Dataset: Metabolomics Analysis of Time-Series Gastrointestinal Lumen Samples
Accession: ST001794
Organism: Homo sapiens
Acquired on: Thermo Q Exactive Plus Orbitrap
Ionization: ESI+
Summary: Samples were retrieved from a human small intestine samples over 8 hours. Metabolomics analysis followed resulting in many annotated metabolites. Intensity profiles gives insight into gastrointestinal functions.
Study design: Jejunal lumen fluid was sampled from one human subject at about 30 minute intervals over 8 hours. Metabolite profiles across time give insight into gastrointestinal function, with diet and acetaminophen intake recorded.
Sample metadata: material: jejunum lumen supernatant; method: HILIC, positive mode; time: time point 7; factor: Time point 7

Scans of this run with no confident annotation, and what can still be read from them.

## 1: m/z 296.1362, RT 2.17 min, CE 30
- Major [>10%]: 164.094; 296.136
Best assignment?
Tentatively N6,N6-Dimethyladenosine, CN(C)c1ncnc2c1ncn2C1OC(CO)C(O)C1O or a related isomer (C12H17N5O4, [M+H]+). Class: Purine nucleosides.
Chance of each structure for C12H17N5O4 [M+H]+: N6,N6-Dimethyladenosine, CN(C)c1ncnc2c1ncn2C1OC(CO)C(O)C1O (0.47); n6-ethyladenosine, CCNc1ncnc2c1ncn2C1OC(CO)C(O)C1O (0.06); none of these (0.47)
Peaks: m/z 296.136 C12H18N5O4+ precursor; m/z 164.094 C7H10N5+ (C5H8O4 lost)

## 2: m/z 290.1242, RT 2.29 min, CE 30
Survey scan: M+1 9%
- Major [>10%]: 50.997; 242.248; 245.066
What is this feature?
Best ion formula, uncertain: C12H20NO7+.
Peaks: m/z 245.066 C10H13O7+ (C2H7N lost)

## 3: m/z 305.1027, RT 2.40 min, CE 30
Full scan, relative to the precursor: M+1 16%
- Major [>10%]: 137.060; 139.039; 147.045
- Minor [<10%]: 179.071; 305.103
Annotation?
[M+H]+ of C16H16O6; best candidate, uncertain: Symplocosidin, COc1cc(C2Oc3cc(O)cc(O)c3CC2O)ccc1O. Class: Flavonoids.
Chance of each structure for C16H16O6 [M+H]+: Symplocosidin, COc1cc(C2Oc3cc(O)cc(O)c3CC2O)ccc1O (0.57); 4'-O-Methylcatechin, COc1ccc(C2Oc3cc(O)cc(O)c3CC2O)cc1O (0.10); none of these (0.33)
Peaks: m/z 305.103 C16H17O6+ precursor; m/z 179.071 C10H11O3+ (C6H6O3 lost); m/z 147.045 C9H7O2+ (C7H10O4 lost); m/z 139.039 C7H7O3+ (C9H10O3 lost); m/z 137.060 C8H9O2+ (C8H8O4 lost)

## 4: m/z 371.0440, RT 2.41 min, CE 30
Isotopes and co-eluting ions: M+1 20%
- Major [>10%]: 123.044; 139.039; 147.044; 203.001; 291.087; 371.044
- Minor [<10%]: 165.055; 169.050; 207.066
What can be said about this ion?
C15H15O9S+; most likely C15H14O9S as [M+H]+. No structure assigned.
Chance of each structure for C15H14O9S [M+H]+: Catechin 3'-sulfate, O=S(=O)(O)Oc1cc(C2Oc3cc(O)cc(O)c3CC2O)ccc1O (0.06); Catechin 4'-sulfate, O=S(=O)(O)Oc1ccc(C2Oc3cc(O)cc(O)c3CC2O)cc1O (0.04); none of these (0.90)
Peaks: m/z 371.044 C15H15O9S+ precursor; m/z 291.087 C15H15O6+ (SO3 lost); m/z 207.066 C11H11O4+ (C4H4O5S lost); m/z 203.001 C7H7O5S+ (C8H8O4 lost); m/z 169.050 C8H9O4+; m/z 165.055 C9H9O3+; m/z 147.044 C9H7O2+; m/z 139.039 C7H7O3+; m/z 123.044 C7H7O2+

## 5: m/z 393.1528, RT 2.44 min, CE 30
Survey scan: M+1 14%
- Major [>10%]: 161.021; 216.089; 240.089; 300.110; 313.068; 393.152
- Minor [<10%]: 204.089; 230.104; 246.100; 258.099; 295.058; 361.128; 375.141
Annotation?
[M+H]+ of C16H20N6O6; best candidate, uncertain: COC(=O)NC(C(=O)OC)C(O)Cc1c(C)nc2n(C)c3nc[nH]c3c(=O)n12. Class: Carboxylic acids and derivatives.
Chance of each structure for C16H20N6O6 [M+H]+: COC(=O)NC(C(=O)OC)C(O)Cc1c(C)nc2n(C)c3nc[nH]c3c(=O)n12 (0.65); COC(=O)NC(CC(O)c1c(C)nc2n(C)c3nc[nH]c3c(=O)n12)C(=O)OC (in silico) (0.03); none of these (0.32)
Peaks: m/z 393.152 C16H21N6O6+ precursor; m/z 313.068 C13H9N6O4+ (C3H12O2 lost); m/z 300.110 C14H14N5O3+ (C2H7NO3 lost); m/z 295.058 C13H7N6O3+ (C3H14O3 lost); m/z 246.100 C11H12N5O2+ (C5H9NO4 lost); m/z 240.089 C12H10N5O+ (C4H11NO5 lost); m/z 230.104 C11H12N5O+ (C5H9NO5 lost); m/z 216.089 C10H10N5O+ (C6H11NO5 lost); m/z 204.089 C9H10N5O+ (C7H11NO5 lost)

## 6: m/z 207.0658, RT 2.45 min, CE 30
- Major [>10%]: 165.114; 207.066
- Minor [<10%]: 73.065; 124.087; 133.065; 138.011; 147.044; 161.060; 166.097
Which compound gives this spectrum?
Best ion formula, uncertain: C11H11O4+. The call may need more than this one scan.

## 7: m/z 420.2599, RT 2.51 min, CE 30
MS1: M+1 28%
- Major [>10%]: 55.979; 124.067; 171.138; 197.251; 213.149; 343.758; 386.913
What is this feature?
Best ion formula, uncertain: C20H38NO8+. This scan alone may not settle the call.
Peaks: m/z 213.149 C12H21O3+; m/z 171.138 C10H19O2+

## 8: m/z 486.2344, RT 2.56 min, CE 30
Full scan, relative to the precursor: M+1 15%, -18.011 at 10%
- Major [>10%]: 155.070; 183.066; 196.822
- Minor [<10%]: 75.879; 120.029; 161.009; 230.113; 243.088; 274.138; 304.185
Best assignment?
Best ion formula, uncertain: C23H36NO10+. This scan alone may not settle the call.
Peaks: m/z 243.088 C11H15O6+; m/z 183.066 C9H11O4+; m/z 161.009 C5H5O6+; m/z 155.070 C8H11O3+
